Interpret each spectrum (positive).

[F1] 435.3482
m/z: 179.1067 | y: 100 | id: C11H15O2+; m/z: 133.1009 | y: 46 | id: C10H13+; m/z: 161.0964 | y: 45 | id: C11H13O+; m/z: 180.1121 | y: 15; m/z: 107.0856 | y: 15 | id: C8H11+; m/z: 135.1184 | y: 8; m/z: 162.0965 | y: 7; m/z: 134.1060 | y: 6; m/z: 229.0015 | y: 5; m/z: 109.1038 | y: 5; m/z: 137.0959 | y: 5 | id: C9H13O+; m/z: 105.0694 | y: 4 | id: C8H9+
Annotation: Tentatively 3-O-palmitoylloliolide, CCCCCCCCCCCCCCCC(=O)OC1CC(C)(C)C2=CC(=O)OC2(C)C1 or a related isomer (C27H46O4, [M+H]+). Estimated probability 0.51. Observed at 605 s.
Chance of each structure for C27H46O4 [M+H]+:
  3-O-palmitoylloliolide, CCCCCCCCCCCCCCCC(=O)OC1CC(C)(C)C2=CC(=O)OC2(C)C1, p=51%
  not listed, p=49%

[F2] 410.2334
m/z: 410.2325 | y: 100 | id: C25H32NO4+ (precursor); m/z: 256.1692 | y: 33 | id: C17H22NO+; m/z: 366.1724 | y: 16; m/z: 313.2732 | y: 12; m/z: 394.2005 | y: 12 | id: C24H28NO4+ (CH4 lost); m/z: 380.1845 | y: 12 | id: C23H26NO4+ (C2H6 lost); m/z: 228.1376 | y: 11 | id: C15H18NO+; m/z: 217.1461 | y: 9 | id: C14H19NO+•; m/z: 202.1214 | y: 9; m/z: 395.2075 | y: 9; m/z: 155.0118 | y: 8; m/z: 242.1541 | y: 7 | id: C16H20NO+; m/z: 181.0856 | y: 7 | id: C10H13O3+; m/z: 350.1756 | y: 6 | id: C22H24NO3+ (C3H8O lost); m/z: 216.1366 | y: 6; m/z: 241.1452 | y: 6 | id: C16H19NO+•; m/z: 367.1762 | y: 6; m/z: 354.1702 | y: 6 | id: C21H24NO4+ (C4H8 lost); m/z: 188.1071 | y: 6 | id: C12H14NO+; m/z: 257.1734 | y: 5; m/z: 227.1311 | y: 5 | id: C15H17NO+•; m/z: 212.1065 | y: 4 | id: C14H14NO+
Annotation: Tentative composition C25H32NO4+. Estimated probability 0.70. Observed at 451 s.

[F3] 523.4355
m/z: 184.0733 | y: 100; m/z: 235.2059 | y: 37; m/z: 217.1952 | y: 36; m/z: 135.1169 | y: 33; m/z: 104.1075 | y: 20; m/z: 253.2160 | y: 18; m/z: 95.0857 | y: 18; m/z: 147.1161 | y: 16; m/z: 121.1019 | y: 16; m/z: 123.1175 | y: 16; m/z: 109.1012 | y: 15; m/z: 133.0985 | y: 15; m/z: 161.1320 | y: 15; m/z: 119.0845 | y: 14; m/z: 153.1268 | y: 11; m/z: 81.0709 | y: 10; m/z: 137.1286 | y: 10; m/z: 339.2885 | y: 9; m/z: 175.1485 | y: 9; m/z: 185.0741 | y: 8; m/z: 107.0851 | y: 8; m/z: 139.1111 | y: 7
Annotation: Low-mass fragments fit 161.1320 C12H17+, 135.1169 C10H15+, 123.1175 C9H15+, 109.1012 C8H13+, 107.0851 C8H11+, 104.1075 C5H14NO+, 95.0857 C7H11+. No confident formula. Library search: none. Observed at 440 s.

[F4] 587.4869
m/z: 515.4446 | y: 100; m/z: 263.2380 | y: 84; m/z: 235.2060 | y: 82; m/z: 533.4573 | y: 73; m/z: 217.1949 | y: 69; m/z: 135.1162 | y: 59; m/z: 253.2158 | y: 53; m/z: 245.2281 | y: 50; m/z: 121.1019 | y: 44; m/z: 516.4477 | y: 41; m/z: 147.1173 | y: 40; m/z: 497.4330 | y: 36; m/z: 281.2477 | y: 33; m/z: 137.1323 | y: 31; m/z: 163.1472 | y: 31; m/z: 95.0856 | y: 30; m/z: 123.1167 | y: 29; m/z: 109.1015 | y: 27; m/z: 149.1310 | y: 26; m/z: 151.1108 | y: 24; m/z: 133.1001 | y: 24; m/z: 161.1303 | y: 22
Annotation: Low-mass fragments fit 147.1173 C11H15+, 137.1323 C10H17+, 123.1167 C9H15+, 109.1015 C8H13+, 95.0856 C7H11+. No confident formula. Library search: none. Observed at 470 s.

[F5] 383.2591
m/z: 145.1015 | y: 100 | id: C11H13+; m/z: 133.0997 | y: 78; m/z: 157.1035 | y: 49; m/z: 107.0859 | y: 48 | id: C8H11+; m/z: 131.0854 | y: 46 | id: C10H11+; m/z: 105.0708 | y: 44 | id: C8H9+; m/z: 135.1131 | y: 44; m/z: 119.0848 | y: 40 | id: C9H11+; m/z: 109.1016 | y: 38 | id: C8H13+; m/z: 183.1103 | y: 35; m/z: 197.1281 | y: 35
Annotation: Tentative composition C25H35O3+. Estimated probability 0.86. Observed at 465 s.

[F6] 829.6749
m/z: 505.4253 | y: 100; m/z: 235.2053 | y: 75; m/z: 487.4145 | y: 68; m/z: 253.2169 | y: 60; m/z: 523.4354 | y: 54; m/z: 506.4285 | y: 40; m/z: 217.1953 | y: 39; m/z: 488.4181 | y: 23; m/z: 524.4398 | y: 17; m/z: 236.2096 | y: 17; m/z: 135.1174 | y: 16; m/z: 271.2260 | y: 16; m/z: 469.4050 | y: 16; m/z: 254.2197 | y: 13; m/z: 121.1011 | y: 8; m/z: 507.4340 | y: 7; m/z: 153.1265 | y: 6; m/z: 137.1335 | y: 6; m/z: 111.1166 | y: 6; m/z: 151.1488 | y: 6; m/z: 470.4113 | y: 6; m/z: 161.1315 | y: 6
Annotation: Low-mass fragments fit 135.1174 C10H15+, 121.1011 C9H13+, 111.1166 C8H15+. No confident formula. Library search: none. Observed at 521 s.

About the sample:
Source given for the study: food metagenome
Instrument: maXis
Extract: ethanol-water (19:1)
Method: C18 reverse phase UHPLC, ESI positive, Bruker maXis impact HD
Setting: solid material, frozen
Food category: food_source_plant
Material: paprika_ground
Dataset: GFOP - Food - Beverage - Data set 1
Tags: GFOP, Food, Beverage, FoodOmics, untargeted metabolomics
